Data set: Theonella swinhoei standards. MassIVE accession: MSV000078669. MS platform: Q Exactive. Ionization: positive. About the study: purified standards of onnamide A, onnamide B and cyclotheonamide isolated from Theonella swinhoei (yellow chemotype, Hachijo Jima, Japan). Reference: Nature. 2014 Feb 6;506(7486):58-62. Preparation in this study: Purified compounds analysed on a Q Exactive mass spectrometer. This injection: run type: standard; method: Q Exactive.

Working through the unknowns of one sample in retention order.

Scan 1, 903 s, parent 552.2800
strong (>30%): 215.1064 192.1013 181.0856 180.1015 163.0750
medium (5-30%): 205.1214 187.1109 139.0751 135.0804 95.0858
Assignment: Low-mass fragments fit 95.0858 C7H11+. Formula: undetermined. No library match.

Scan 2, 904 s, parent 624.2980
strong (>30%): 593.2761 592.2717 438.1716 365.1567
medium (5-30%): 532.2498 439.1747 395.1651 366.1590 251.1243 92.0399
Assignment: Likely formula C29H47NO12 ([M+Na]+, ion C29H47NNaO12+). Confidence 0.72.
Chance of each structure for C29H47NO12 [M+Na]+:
C=C1CC(OC)(C(O)C(=O)NC2OCOC3C2OC(CC(CCCC=O)OC(C)=O)C(C)(CO)C3OC)OC(C)C1C (in silico): 11%
not listed: 89%

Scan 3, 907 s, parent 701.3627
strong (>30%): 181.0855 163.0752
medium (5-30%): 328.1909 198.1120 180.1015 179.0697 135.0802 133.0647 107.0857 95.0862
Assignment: Low-mass fragments fit 107.0857 C8H11+, 95.0862 C7H11+. Formula: undetermined. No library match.

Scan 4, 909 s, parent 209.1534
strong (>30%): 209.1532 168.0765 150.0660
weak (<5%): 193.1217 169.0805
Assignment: Tentative composition C13H21O2+. The call may need more than this one scan. Much of the strong signal is not assigned to this ion.

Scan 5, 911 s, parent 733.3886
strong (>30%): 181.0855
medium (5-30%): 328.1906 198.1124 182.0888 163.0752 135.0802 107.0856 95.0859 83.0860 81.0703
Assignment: Low-mass fragments fit 107.0856 C8H11+, 95.0859 C7H11+, 81.0703 C6H9+. Formula: undetermined. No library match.

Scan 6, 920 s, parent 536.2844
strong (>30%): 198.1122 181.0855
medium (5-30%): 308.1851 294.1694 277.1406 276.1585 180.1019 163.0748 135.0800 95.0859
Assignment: Tentative composition C28H42NO9+. Confidence 0.90.

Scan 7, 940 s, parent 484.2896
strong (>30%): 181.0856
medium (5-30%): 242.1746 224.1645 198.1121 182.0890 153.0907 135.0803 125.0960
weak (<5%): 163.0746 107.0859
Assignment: Tentative composition C25H42NO8+. Confidence 0.82.

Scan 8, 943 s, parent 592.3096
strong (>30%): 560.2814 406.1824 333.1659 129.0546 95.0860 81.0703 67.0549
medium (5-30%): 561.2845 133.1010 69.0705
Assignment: Tentative composition C29H47NNaO10+. Confidence 0.51.

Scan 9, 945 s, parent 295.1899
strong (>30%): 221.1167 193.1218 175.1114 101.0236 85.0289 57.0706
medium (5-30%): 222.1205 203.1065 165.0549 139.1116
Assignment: Likely formula C17H26O4 ([M+H]+, ion C17H27O4+). Confidence 0.87.

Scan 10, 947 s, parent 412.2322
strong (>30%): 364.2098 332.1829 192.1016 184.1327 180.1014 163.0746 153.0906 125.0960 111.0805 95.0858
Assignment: Likely formula C21H33NO7 ([M+H]+, ion C21H34NO7+). Confidence 0.81.

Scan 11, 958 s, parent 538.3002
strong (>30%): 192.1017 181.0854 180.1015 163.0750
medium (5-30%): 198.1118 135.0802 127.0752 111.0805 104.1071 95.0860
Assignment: Composition C28H44NO9+; not identified further. Class: Pyranodioxins. Confidence 0.92.

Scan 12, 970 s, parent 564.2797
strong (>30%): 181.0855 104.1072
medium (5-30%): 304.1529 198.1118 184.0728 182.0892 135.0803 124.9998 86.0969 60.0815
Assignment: Low-mass fragments fit 104.1072 C5H14NO+, 86.0969 C5H12N+, 60.0815 C3H10N+. Formula: undetermined. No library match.

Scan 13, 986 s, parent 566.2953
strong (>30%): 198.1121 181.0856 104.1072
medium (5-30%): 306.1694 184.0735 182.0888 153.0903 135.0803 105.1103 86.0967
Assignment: Low-mass fragments fit 104.1072 C5H14NO+, 86.0967 C5H12N+. Formula: undetermined. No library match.

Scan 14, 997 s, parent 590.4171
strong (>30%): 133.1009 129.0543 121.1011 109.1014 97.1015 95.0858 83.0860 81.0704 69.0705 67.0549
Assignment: Likely formula C31H60NO7P ([M+H]+, ion C31H61NO7P+). Class: Glycerophospholipids. Confidence 0.88.

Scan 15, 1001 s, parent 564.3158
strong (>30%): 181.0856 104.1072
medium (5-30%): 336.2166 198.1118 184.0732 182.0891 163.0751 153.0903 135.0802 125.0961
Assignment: Low-mass fragments fit 104.1072 C5H14NO+. Formula: undetermined. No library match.

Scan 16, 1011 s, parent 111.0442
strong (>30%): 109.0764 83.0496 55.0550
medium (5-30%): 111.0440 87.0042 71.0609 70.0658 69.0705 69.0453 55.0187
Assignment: Losses from the precursor: CO to 83.0496. Low-mass fragments fit 83.0496 C5H7O+, 69.0453 C3H5N2+, 55.0550 C4H7+. Formula: undetermined. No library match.

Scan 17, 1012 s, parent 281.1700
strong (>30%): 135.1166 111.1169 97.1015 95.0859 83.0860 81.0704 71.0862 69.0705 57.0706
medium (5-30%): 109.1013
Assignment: Low-mass fragments fit 97.1015 C7H13+, 83.0860 C6H11+, 69.0705 C5H9+. Formula candidates: C11H25N2O6+, score 0.39. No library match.

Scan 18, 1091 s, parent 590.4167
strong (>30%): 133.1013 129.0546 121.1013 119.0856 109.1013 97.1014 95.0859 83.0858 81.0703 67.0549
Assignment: Likely formula C31H60NO7P ([M+H]+, ion C31H61NO7P+). Confidence 0.89.

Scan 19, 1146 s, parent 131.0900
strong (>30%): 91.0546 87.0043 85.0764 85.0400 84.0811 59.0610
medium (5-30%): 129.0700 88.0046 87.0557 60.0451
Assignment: Formula: undetermined. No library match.

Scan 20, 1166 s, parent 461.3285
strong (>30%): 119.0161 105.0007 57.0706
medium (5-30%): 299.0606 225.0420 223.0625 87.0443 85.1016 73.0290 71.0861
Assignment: Likely formula C25H48O5S ([M+H]+, ion C25H49O5S+). Confidence 0.81.
Chance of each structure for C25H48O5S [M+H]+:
CCCCCCCCCCCCCCCCCCOC(=O)CCS(=O)CCC(=O)OC (in silico): 19%
not listed: 81%

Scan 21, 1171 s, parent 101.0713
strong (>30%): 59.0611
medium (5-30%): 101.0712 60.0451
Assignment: Losses from the precursor: C2H2O to 59.0611. Likely formula C4H8N2O ([M+H]+, ion C4H9N2O+). Class: Carboxylic acids and derivatives. Confidence 0.82.
Chance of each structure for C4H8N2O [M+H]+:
N-(1-aminoethylidene)acetamide, CC(=O)N=C(C)N: 20%
N-(methyliminomethyl)acetamide, CN=CNC(C)=O: 5%
not listed: 75%

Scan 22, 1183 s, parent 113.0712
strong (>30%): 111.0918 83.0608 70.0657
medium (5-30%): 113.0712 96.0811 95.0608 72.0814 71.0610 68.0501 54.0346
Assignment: Losses from the precursor: H2O to 95.0608, CH2O to 83.0608, C2H2O to 71.0610, HNCO to 70.0657. Likely formula C5H8N2O ([M+H]+, ion C5H9N2O+). Confidence 0.75.

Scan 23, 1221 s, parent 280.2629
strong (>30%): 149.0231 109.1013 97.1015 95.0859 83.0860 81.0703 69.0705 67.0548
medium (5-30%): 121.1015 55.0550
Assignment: Tentatively the lipid FA 18:2 amide (C18H33NO, [M+H]+). Confidence 0.66.

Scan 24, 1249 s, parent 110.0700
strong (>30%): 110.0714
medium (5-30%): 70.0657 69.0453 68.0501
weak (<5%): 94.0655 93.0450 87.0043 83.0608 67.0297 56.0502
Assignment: Losses from the precursor: NH3 to 93.0450. Low-mass fragments fit 83.0608 C4H7N2+, 69.0453 C3H5N2+, 68.0501 C4H6N+. Formula: undetermined. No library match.

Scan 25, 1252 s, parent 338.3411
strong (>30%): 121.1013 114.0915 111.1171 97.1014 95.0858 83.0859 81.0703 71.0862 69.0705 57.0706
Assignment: Likely formula C22H43NO ([M+H]+, ion C22H44NO+). Class: Fatty Acyls. Confidence 0.93.

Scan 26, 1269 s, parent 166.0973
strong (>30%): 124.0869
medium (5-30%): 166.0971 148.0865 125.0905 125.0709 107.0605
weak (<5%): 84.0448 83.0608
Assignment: Losses from the precursor: H2O to 148.0865, C2H2O to 124.0869. Likely formula C8H11N3O ([M+H]+, ion C8H12N3O+). Confidence 0.87.
Chance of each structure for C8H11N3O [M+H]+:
N-(2,5-dimethylpyrimidin-4-yl)acetamide, CC(=O)Nc1nc(C)ncc1C (in silico): 9%
CC(=O)Nc1cnc(C)nc1C (in silico): 4%
CC(=O)Nc1nc(C)cnc1C (in silico): 4%
not listed: 83%

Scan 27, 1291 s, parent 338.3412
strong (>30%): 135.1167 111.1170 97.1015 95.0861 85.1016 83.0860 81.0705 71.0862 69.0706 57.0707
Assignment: Likely formula C22H43NO ([M+H]+, ion C22H44NO+). Confidence 0.92.

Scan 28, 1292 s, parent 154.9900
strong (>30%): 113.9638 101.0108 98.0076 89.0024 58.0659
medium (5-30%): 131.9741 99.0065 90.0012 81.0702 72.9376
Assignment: Formula: undetermined. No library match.

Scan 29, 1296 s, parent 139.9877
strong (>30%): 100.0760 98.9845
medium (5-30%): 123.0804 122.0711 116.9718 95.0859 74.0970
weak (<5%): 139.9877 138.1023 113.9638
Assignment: Formula: undetermined. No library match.
